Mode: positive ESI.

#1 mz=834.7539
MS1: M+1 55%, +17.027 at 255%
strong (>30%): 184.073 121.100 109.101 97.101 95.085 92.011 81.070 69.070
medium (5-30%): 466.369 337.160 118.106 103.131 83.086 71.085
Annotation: Small ions: 109.101 C8H13+, 97.101 C7H13+, 95.085 C7H11+, 83.086 C6H11+, 81.070 C6H9+, 71.085 C5H11+, 69.070 C5H9+. RT 1.4 min. CE 30.

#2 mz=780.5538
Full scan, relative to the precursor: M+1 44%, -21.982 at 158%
strong (>30%): 184.073 [C5H15NO4P+]
medium (5-30%): 92.008
weak (<5%): 719.496 498.964 227.224 126.951 121.983 102.130 86.096
Annotation: C44H79NO8P+; most likely C44H78NO8P as [M+H]+. No structure assigned. Likely class: Glycerophospholipids. RT 1.6 min. CE 30.

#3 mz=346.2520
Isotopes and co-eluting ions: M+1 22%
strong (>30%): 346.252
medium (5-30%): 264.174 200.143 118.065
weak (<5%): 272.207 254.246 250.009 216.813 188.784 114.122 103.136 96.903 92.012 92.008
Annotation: Candidate ion formulas, none certain: C25H32N+ (score 0.78, explains 41%). If C25H32N+: fragments: 264.174 C19H22N+, 200.143 C14H18N+, 118.065 C8H8N+. RT 2.7 min. CE 30.

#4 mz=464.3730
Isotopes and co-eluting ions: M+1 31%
strong (>30%): 74.096 [C4H12N+]
Annotation: Tentative composition C28H50NO4+. RT 1.0 min. CE 30.

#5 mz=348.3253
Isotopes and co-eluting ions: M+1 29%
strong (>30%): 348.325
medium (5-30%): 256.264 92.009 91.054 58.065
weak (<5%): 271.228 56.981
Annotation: Ion formula C23H42NO+; adduct and structure open. A better scan would help confirm this. RT 2.7 min. CE 30.

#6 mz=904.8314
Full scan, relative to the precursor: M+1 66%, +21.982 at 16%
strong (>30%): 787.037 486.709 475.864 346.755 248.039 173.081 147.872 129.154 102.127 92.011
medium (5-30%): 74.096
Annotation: Tentative composition C57H110NO6+. Much of the strong signal is not assigned to this ion. RT 1.4 min. CE 30.

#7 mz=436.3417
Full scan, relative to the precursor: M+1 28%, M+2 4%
strong (>30%): 149.023 [C8H5O3+]
medium (5-30%): 167.034 [C8H7O4+] 71.085 [C5H11+] 57.070 [C4H9+]
Annotation: C26H46NO4+; most likely C26H42O4 as [M+NH4]+. No structure assigned. Likely class: Benzene and substituted derivatives. RT 1.0 min. CE 30.
Candidates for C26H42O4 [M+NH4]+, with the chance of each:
- Dinonyl phthalate, CCCCCCCCCOC(=O)c1ccccc1C(=O)OCCCCCCCCC 0.11
- Octyl decyl phthalate, CCCCCCCCCCOC(=O)c1ccccc1C(=O)OCCCCCCCC 0.05
- 1-O-heptyl 2-O-undecyl benzene-1,2-dicarboxylate, CCCCCCCCCCCOC(=O)c1ccccc1C(=O)OCCCCCCC 0.04
- bis(2-ethylheptyl) benzene-1,2-dicarboxylate, CCCCCC(CC)COC(=O)c1ccccc1C(=O)OCC(CC)CCCCC 0.03
- not listed 0.77

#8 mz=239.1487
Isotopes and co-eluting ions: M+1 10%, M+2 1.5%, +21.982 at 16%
strong (>30%): 133.086 [C6H13O3+ loss of C4H10O3] 102.128 89.060 [C4H9O2+ loss of C6H14O4]
medium (5-30%): 239.148 [precursor]
Annotation: [M+H]+ of C10H22O6; best candidate, uncertain: pentaethylene glycol, OCCOCCOCCOCCOCCO. Likely class: Organooxygen compounds. RT 2.6 min. CE 30.
Candidates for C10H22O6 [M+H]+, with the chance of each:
- pentaethylene glycol, OCCOCCOCCOCCOCCO 0.52
- not listed 0.48

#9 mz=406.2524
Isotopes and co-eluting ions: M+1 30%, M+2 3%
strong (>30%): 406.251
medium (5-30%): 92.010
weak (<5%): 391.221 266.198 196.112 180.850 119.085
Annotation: Ion formula C30H32N+; adduct and structure open. A better scan would help confirm this. RT 1.0 min. CE 30.

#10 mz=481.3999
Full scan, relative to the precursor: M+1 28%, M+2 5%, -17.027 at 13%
strong (>30%): 481.401 [precursor] 140.143 [C9H18N+] 58.065 [C3H8N+]
medium (5-30%): 369.106 342.264 [C19H36NO4+ loss of C9H17N] 329.843 313.208 144.157 129.057 123.117 [C9H15+] 92.011 78.909
Annotation: [M+H]+ of C28H52N2O4, probably Bis(2,2,6,6-tetramethyl-4-piperidyl)sebacate, CC1(C)CC(OC(=O)CCCCCCCCC(=O)OC2CC(C)(C)NC(C)(C)C2)CC(C)(C)N1. Likely class: Fatty Acyls. RT 2.5 min. CE 30.
Candidates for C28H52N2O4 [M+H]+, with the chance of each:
- Bis(2,2,6,6-tetramethyl-4-piperidyl)sebacate, CC1(C)CC(OC(=O)CCCCCCCCC(=O)OC2CC(C)(C)NC(C)(C)C2)CC(C)(C)N1 0.76
- not listed 0.24

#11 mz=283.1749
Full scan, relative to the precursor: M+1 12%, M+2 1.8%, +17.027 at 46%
strong (>30%): 133.086 [C6H13O3+ loss of C6H14O4] 89.059 [C4H9O2+ loss of C8H18O5]
medium (5-30%): 177.112 [C8H17O4+ loss of C4H10O3] 92.008
weak (<5%): 278.993 221.097 141.086 120.058 65.997 54.901
Annotation: [M+H]+ of C12H26O7, probably Hexaethylene glycol, OCCOCCOCCOCCOCCOCCO. Likely class: Organooxygen compounds. RT 2.6 min. CE 30.
Candidates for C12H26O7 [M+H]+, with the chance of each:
- Hexaethylene glycol, OCCOCCOCCOCCOCCOCCO 0.81
- not listed 0.19

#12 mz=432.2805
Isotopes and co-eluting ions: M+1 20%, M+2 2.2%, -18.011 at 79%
strong (>30%): 133.086 [C6H13O3+] 89.060 [C4H9O2+]
medium (5-30%): 324.941 177.112 [C8H17O4+] 176.927 173.965 131.070 [C6H11O3+] 92.930 92.012 87.044 [C4H7O2+] 64.920
Annotation: [M+NH4]+ of C18H38O10, probably Nonaethylene glycol, OCCOCCOCCOCCOCCOCCOCCOCCOCCO. Likely class: Organooxygen compounds. RT 2.5 min. CE 30.
Candidates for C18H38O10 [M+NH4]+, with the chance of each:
- Nonaethylene glycol, OCCOCCOCCOCCOCCOCCOCCOCCOCCO 0.85
- not listed 0.15

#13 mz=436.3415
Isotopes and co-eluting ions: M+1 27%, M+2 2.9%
strong (>30%): 149.023 [C8H5O3+]
medium (5-30%): 167.034 [C8H7O4+] 92.010 71.085 [C5H11+] 57.070 [C4H9+]
Annotation: C26H46NO4+; most likely C26H42O4 as [M+NH4]+. No structure assigned. Likely class: Benzene and substituted derivatives. RT 2.7 min. CE 30.
Candidates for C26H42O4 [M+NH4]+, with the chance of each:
- Dinonyl phthalate, CCCCCCCCCOC(=O)c1ccccc1C(=O)OCCCCCCCCC 0.11
- Octyl decyl phthalate, CCCCCCCCCCOC(=O)c1ccccc1C(=O)OCCCCCCCC 0.05
- 1-O-heptyl 2-O-undecyl benzene-1,2-dicarboxylate, CCCCCCCCCCCOC(=O)c1ccccc1C(=O)OCCCCCCC 0.04
- bis(2-ethylheptyl) benzene-1,2-dicarboxylate, CCCCCC(CC)COC(=O)c1ccccc1C(=O)OCC(CC)CCCCC 0.03
- not listed 0.77

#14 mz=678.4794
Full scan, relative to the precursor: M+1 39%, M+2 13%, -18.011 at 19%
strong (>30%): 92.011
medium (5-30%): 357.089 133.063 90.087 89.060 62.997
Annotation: Small ions: 89.060 C4H9O2+. RT 1.6 min. CE 30.

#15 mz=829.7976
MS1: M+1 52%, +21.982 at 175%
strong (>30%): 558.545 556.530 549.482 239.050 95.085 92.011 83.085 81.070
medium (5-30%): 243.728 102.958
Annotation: Small ions: 95.085 C7H11+, 83.085 C6H11+, 81.070 C6H9+. RT 1.1 min. CE 30.

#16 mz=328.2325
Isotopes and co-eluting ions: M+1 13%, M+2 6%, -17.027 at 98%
strong (>30%): 133.086 [C6H13O3+ loss of C8H21NO4] 89.060 [C4H9O2+]
medium (5-30%): 259.269 177.112 [C8H17O4+ loss of C6H17NO3] 147.102 [C7H15O3+ loss of C7H19NO4] 103.075 [C5H11O2+] 92.009 90.976 87.044 [C4H7O2+] 80.948 73.028 [C3H5O2+] 62.010 59.049 [C3H7O+]
Annotation: [M+NH4]+ of C14H30O7; best candidate, uncertain: COCCOCCOCCOCCOCCOCCOC. Likely class: Organooxygen compounds. RT 2.6 min. CE 30.
Candidates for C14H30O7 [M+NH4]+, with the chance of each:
- COCCOCCOCCOCCOCCOCCOC 0.58
- not listed 0.42

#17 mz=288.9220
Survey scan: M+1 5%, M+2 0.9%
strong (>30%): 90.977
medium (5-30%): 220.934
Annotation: Reads as inorganic or metal-containing ion. RT 2.4 min. CE 30.

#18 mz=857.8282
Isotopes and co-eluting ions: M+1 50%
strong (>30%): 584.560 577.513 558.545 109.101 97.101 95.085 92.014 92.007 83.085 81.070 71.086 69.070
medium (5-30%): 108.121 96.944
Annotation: Small ions: 109.101 C8H13+, 97.101 C7H13+, 95.085 C7H11+, 83.085 C6H11+, 81.070 C6H9+, 71.086 C5H11+, 69.070 C5H9+. RT 1.1 min. CE 30.

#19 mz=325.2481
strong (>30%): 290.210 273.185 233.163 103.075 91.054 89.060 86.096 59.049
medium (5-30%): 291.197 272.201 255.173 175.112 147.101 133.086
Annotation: Mass differences fit H2O + NH3 to 290.210. Small ions: 147.101 C7H15O3+, 133.086 C6H13O3+, 103.075 C5H11O2+, 91.054 C7H7+, 89.060 C4H9O2+, 86.096 C5H12N+, 59.049 C3H7O+. The spectrum may be mixed. RT 2.7 min. CE 30.

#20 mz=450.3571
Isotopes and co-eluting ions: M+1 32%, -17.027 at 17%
strong (>30%): 60.081 [C3H10N+]
medium (5-30%): 319.159 297.838 92.011 59.060
Annotation: Tentative composition C27H48NO4+. RT 1.0 min. CE 30.

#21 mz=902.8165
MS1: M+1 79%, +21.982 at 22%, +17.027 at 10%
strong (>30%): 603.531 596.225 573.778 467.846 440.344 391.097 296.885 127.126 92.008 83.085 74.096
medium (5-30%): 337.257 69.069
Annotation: Tentative composition C57H108NO6+. RT 1.1 min. CE 30.

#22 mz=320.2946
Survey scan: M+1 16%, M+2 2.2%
strong (>30%): 320.294 [precursor] 91.054 [C7H7+]
medium (5-30%): 228.231 [C14H30NO+ loss of C7H8] 92.009 80.948 58.065 [C3H8N+]
weak (<5%): 243.250 241.063 136.984 80.943 54.951
Annotation: C21H38NO+; most likely C21H38NO as [M]+. No structure assigned. A better scan would help confirm this. RT 2.5 min. CE 30.
Candidates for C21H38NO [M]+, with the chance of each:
- benzyl-(12-hydroxydodecyl)-dimethylazanium, C[N+](C)(CCCCCCCCCCCCO)Cc1ccccc1 0.43
- benzyl-(2-hydroxydodecyl)-dimethylazanium, CCCCCCCCCCC(O)C[N+](C)(C)Cc1ccccc1 0.11
- benzyl-(11-hydroxydodecyl)-dimethylazanium, CC(O)CCCCCCCCCC[N+](C)(C)Cc1ccccc1 0.09
- not listed 0.37

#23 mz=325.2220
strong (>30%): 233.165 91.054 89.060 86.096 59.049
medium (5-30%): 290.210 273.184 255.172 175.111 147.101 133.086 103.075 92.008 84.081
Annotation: Small ions: 147.101 C7H15O3+, 133.086 C6H13O3+, 103.075 C5H11O2+, 91.054 C7H7+, 89.060 C4H9O2+, 86.096 C5H12N+, 84.081 C5H10N+, 59.049 C3H7O+. The spectrum may be mixed. RT 2.6 min. CE 30.

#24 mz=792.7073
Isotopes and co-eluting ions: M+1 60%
strong (>30%): 521.455 184.074 121.101 97.101 95.085 85.101 83.085 81.070 71.086 69.070 67.054 57.070
medium (5-30%): 135.117 109.101
Annotation: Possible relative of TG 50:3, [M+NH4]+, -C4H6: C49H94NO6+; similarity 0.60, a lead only. Small ions: 135.117 C10H15+, 121.101 C9H13+, 109.101 C8H13+, 97.101 C7H13+, 95.085 C7H11+, 85.101 C6H13+, 83.085 C6H11+, 81.070 C6H9+, 71.086 C5H11+, 69.070 C5H9+, 67.054 C5H7+, 57.070 C4H9+. RT 1.1 min. CE 30.

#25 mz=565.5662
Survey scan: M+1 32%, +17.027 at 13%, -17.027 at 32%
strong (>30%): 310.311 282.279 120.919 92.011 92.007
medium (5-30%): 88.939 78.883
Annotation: Ion formula C36H73N2O2+; adduct and structure open. A better scan would help confirm this. Much of the strong signal is not assigned to this ion. RT 1.1 min. CE 30.

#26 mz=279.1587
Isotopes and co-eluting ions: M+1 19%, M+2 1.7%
strong (>30%): 149.023 [C8H5O3+ loss of C8H18O]
medium (5-30%): 71.085 [C5H11+] 57.070 [C4H9+]
weak (<5%): 167.033
Annotation: [M+H]+ of C16H22O4; best candidate, uncertain: MEHP, CCCCC(CC)COC(=O)c1ccccc1C(=O)O. Likely class: Benzene and substituted derivatives. RT 1.0 min. CE 30.
Candidates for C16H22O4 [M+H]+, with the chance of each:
- MEHP, CCCCC(CC)COC(=O)c1ccccc1C(=O)O 0.66
- Octyl hydrogen phthalate, CCCCCCCCOC(=O)c1ccccc1C(=O)O 0.04
- not listed 0.30

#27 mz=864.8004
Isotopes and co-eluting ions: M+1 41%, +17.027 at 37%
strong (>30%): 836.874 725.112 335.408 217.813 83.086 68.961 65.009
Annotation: Tentative composition C54H106NO6+. Much of the strong signal is not assigned to this ion. RT 1.1 min. CE 30.

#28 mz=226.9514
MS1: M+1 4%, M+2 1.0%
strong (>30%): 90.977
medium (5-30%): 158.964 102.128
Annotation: Reads as salt cluster ion (C3HO4F3Na3+). RT 2.5 min. CE 30.

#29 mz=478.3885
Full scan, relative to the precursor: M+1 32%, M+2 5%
strong (>30%): 88.112 [C5H14N+]
Annotation: Tentative composition C29H52NO4+. Likely class: Steroids and steroid derivatives. A better scan would help confirm this. RT 1.0 min. CE 30.

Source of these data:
Species: Mus musculus
Acquired on: Thermo Q Exactive Orbitrap
Strain: 3T3-L1
Genotype: wild type
Treatment: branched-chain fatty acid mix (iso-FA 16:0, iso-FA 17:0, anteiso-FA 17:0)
Dose: 100 uM
Material: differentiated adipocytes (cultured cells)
Time: 96 h
Dataset: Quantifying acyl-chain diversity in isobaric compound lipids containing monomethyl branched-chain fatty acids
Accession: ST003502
